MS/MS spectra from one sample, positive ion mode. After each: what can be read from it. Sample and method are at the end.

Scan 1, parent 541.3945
strong (>30%): 59.0499 [C3H7O+] 89.0602 [C4H9O2+]
medium (5-30%): 57.0344 [C3H5O+] 57.0706 [C4H9+] 71.0862 [C5H11+] 85.1017 [C6H13+] 101.0601 [C5H9O2+] 117.0912 [C6H13O2+] 133.0860 [C6H13O3+] 221.9505 355.1606 369.1579 481.1681
weak (<5%): 499.1814
-> [M+H]+ of C27H56O10; probably PPG (9), CC(O)COC(C)COC(C)COC(C)COC(C)COC(C)COC(C)COC(C)COC(C)CO or a near isomer. Class: Organooxygen compounds. Confidence 0.77. Elutes at 30.5 min.
Ranked candidates for C27H56O10 [M+H]+: PPG (9), CC(O)COC(C)COC(C)COC(C)COC(C)COC(C)COC(C)COC(C)COC(C)CO 0.49 | none of these 0.51

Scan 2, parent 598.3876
strong (>30%): 104.1074 [C5H14NO+] 184.0734 [C5H15NO4P+]
medium (5-30%): 59.0499 [C3H7O+] 86.0970 [C5H12N+] 343.1602 345.1569 538.2952 598.3833 [precursor]
weak (<5%): 60.0815 101.0600 [C5H9O2+] 105.1106 146.9817 279.2324 344.1641 539.3018 580.3745
-> A weak lead: LPC 24:5, C32H56NO7P, [M+H]+. Confidence 0.68. Elutes at 30.6 min.

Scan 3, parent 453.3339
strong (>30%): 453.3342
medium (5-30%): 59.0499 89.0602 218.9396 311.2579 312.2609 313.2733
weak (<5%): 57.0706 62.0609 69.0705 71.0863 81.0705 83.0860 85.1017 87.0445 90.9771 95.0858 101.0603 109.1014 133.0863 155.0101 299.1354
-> Small ions: 133.0863 C6H13O3+, 109.1014 C8H13+, 101.0603 C5H9O2+, 95.0858 C7H11+, 89.0602 C4H9O2+, 87.0445 C4H7O2+, 85.1017 C6H13+, 83.0860 C6H11+, 81.0705 C6H9+, 71.0863 C5H11+, 69.0705 C5H9+, 62.0609 C2H8NO+, 59.0499 C3H7O+, 57.0706 C4H9+. Commonly read as 133.0863 (polyethylene glycol unit), 89.0602 (polyethylene glycol unit), though other structures fit. No formula scored well. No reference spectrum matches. Elutes at 30.4 min.

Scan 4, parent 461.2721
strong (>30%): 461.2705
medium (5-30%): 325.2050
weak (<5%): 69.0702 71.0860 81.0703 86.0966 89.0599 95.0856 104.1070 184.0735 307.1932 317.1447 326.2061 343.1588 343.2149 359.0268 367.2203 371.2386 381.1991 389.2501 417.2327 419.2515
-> Small ions: 104.1070 C5H14NO+, 95.0856 C7H11+, 89.0599 C4H9O2+, 86.0966 C5H12N+, 81.0703 C6H9+, 71.0860 C5H11+, 69.0702 C5H9+. Commonly read as 89.0599 (polyethylene glycol unit), though other structures fit. No formula scored well. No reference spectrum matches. Elutes at 30.6 min.

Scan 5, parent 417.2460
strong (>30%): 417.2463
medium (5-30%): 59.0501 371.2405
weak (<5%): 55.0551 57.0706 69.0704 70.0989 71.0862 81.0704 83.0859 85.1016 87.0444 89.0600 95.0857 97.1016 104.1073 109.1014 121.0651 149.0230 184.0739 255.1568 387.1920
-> Precursor loses CH2O2 to 371.2405. Small ions: 121.0651 C8H9O+, 109.1014 C8H13+, 104.1073 C5H14NO+, 97.1016 C7H13+, 95.0857 C7H11+, 89.0600 C4H9O2+, 87.0444 C4H7O2+, 85.1016 C6H13+, 83.0859 C6H11+, 81.0704 C6H9+, 71.0862 C5H11+, 69.0704 C5H9+, 57.0706 C4H9+, 55.0551 C4H7+. Commonly read as 104.1073 (choline), 89.0600 (polyethylene glycol unit), though other structures fit. No formula scored well. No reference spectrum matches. Elutes at 30.5 min.

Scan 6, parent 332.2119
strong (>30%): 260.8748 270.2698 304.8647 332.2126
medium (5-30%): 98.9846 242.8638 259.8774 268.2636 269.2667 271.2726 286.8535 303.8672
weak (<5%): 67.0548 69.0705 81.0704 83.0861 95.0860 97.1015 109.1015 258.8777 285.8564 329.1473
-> Small ions: 109.1015 C8H13+, 97.1015 C7H13+, 95.0860 C7H11+, 83.0861 C6H11+, 81.0704 C6H9+, 69.0705 C5H9+. No formula scored well. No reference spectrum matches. Elutes at 30.4 min.

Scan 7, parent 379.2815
strong (>30%): 379.2822 [precursor]
medium (5-30%): 57.0705 [C4H9+] 59.0498 [C3H7O+] 67.0548 [C5H7+] 69.0706 [C5H9+] 81.0704 [C6H9+] 83.0861 [C6H11+] 89.0602 95.0860 [C7H11+] 97.1013 [C7H13+] 109.1012 [C8H13+] 135.1167 [C10H15+] 147.1173 [C11H15+] 266.9591 270.8778 274.8721 279.2321 [C18H31O2+ loss of C3H9NaO2] 297.2560 338.8008 343.1611 345.1765 347.1582
-> Ion C21H40NaO4+, likely [M+Na]+ of C21H40O4; structure open. Confidence 0.73. Elutes at 30.4 min.

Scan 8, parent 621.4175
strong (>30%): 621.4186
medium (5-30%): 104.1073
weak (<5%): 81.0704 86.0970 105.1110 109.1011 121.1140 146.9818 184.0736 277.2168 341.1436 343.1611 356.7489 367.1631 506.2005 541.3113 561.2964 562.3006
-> Small ions: 109.1011 C8H13+, 104.1073 C5H14NO+, 86.0970 C5H12N+, 81.0704 C6H9+. Commonly read as 104.1073 (choline), though other structures fit. No formula scored well. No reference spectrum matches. Elutes at 30.6 min.

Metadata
Organism: Bathymodiolus azoricus
Instrument: Q Exactive
Preparation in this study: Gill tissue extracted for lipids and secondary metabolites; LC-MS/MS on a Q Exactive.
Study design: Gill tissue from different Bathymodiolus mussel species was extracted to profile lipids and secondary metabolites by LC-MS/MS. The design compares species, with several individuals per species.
Material: gill tissue
Dataset: Bathymodiolus comp
